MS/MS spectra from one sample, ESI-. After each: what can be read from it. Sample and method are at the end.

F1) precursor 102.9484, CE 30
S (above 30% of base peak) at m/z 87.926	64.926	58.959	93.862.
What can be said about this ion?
Likely inorganic or metal-containing ion. Observed at 0.3 min.

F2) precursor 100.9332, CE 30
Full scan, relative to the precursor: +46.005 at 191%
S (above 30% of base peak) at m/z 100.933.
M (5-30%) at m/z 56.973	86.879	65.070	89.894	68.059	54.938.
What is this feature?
Likely inorganic or metal-containing ion. Observed at 0.4 min.

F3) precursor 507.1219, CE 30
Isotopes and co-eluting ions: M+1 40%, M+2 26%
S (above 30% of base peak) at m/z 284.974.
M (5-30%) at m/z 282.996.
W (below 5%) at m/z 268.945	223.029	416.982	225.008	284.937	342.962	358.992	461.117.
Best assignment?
Formula candidates: C18H27N4O9S2-, score 0.14. Observed at 1.2 min.

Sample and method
Instrument: Thermo Q Exactive HF hybrid Orbitrap
Study design: HEK293T cells transfected with GFP or SCCPDH-Myc were treated with DMSO or the CF corrector VX-445 to probe the off-target SCCPDH. Untargeted metabolomics tests whether SCCPDH overexpression alters amino acid metabolism and whether VX-445 gives opposite changes.
Sample metadata: run type: pooled QC; chromatography: HILIC; XBridge BEH Amide (100 x 2.1mm,2.5um); material: HEK cells
Data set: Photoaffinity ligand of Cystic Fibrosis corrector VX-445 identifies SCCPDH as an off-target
